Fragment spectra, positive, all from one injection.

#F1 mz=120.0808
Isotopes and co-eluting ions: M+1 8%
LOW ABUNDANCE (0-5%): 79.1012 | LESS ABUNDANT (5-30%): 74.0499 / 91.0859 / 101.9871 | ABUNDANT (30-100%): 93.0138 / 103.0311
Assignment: Composition C8H10N+; not identified further. May be an in-source fragment. Some main peaks are unassigned, so the spectrum may be mixed. It comes off at 14.7 min. Collision energy 35.

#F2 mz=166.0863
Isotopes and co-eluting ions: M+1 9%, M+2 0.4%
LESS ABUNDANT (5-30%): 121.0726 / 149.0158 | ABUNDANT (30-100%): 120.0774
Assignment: Composition C9H12NO2+; not identified further. This scan alone may not settle the call. It comes off at 14.8 min. Collision energy 35.

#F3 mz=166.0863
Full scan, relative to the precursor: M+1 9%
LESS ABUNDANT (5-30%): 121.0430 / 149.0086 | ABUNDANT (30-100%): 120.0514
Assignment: Composition C9H12NO2+; not identified further. This scan alone may not settle the call. Some main peaks are unassigned, so the spectrum may be mixed. It comes off at 14.8 min. Collision energy 35.

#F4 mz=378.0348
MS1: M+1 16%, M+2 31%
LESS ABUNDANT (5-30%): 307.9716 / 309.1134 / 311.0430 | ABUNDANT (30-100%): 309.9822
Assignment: Likely inorganic or metal-containing ion. Confidence 0.65. It comes off at 14.9 min. Collision energy 35.

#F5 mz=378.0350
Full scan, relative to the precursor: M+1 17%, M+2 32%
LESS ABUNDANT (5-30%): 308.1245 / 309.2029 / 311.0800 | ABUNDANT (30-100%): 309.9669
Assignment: Likely inorganic or metal-containing ion. This scan alone may not settle the call. Confidence 0.78. It comes off at 14.7 min. Collision energy 35.

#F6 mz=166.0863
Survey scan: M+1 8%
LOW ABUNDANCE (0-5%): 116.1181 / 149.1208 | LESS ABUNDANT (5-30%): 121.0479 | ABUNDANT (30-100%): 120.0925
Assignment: Best ion formula, uncertain: C9H12NO2+. This scan alone may not settle the call. It comes off at 14.8 min. Collision energy 35.

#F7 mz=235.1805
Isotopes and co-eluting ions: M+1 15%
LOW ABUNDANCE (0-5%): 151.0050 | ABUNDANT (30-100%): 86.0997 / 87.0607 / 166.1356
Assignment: Best ion formula, uncertain: C14H23N2O+. Some main peaks are unassigned, so the spectrum may be mixed. It comes off at 14.8 min. Collision energy 35.

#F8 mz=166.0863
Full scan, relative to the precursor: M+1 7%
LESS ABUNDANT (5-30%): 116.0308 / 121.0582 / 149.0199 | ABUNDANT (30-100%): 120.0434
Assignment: Best ion formula, uncertain: C9H12NO2+. This scan alone may not settle the call. Confidence 0.88. It comes off at 14.9 min. Collision energy 35.
Candidates for C9H11NO2 [M+H]+, with the chance of each: 1-(4-methoxyphenyl)-N-methylmethanimine oxide, COc1ccc(C=[N+](C)[O-])cc1, p=0.15; 1-methoxy-2-methyl-4-(nitrosomethyl)benzene, COc1ccc(CN=O)cc1C, p=0.04; other, p=0.81
Peaks: m/z 120.0434 C7H6NO+ (C2H6O lost)

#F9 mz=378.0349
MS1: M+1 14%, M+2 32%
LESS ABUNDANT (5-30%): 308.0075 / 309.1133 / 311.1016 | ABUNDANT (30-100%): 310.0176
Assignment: Likely inorganic or metal-containing ion. This scan alone may not settle the call. Confidence 0.78. It comes off at 14.8 min. Collision energy 35.

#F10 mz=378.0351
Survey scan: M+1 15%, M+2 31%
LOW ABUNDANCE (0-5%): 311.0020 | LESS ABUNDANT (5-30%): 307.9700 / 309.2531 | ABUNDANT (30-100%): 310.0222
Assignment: Likely inorganic or metal-containing ion. This scan alone may not settle the call. Confidence 0.78. It comes off at 14.8 min. Collision energy 35.

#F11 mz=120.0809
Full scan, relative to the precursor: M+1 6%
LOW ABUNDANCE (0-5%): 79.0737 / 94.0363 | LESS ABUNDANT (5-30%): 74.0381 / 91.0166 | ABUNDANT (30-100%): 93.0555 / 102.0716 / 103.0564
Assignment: Composition C8H10N+; not identified further. May be an in-source fragment. It comes off at 14.8 min. Collision energy 35.

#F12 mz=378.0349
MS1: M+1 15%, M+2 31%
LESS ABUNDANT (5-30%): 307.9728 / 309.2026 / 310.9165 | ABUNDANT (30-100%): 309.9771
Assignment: Likely inorganic or metal-containing ion. This scan alone may not settle the call. Confidence 0.78. It comes off at 14.8 min. Collision energy 35.

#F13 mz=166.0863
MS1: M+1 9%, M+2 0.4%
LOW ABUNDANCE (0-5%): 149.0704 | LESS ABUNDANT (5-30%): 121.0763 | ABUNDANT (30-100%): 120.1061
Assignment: Composition C9H12NO2+; not identified further. This scan alone may not settle the call. Some main peaks are unassigned, so the spectrum may be mixed. It comes off at 14.8 min. Collision energy 35.

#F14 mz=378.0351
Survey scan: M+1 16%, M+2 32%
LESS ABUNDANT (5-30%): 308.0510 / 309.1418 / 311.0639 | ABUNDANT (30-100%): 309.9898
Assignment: Likely inorganic or metal-containing ion. This scan alone may not settle the call. Confidence 0.78. It comes off at 14.7 min. Collision energy 35.

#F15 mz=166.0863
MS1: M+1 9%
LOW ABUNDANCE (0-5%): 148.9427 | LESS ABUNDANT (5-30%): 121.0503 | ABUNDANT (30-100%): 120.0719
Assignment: Best ion formula, uncertain: C9H12NO2+. This scan alone may not settle the call. Some main peaks are unassigned, so the spectrum may be mixed. It comes off at 14.7 min. Collision energy 35.

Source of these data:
Listed for the study as a whole: Jatropha curcas, blank sample
MS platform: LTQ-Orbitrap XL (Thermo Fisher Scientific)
This injection: isolate: KDRI2022_SE15_JC0002; dev stage: stage 2; organism: Jatropha curcas
Dataset: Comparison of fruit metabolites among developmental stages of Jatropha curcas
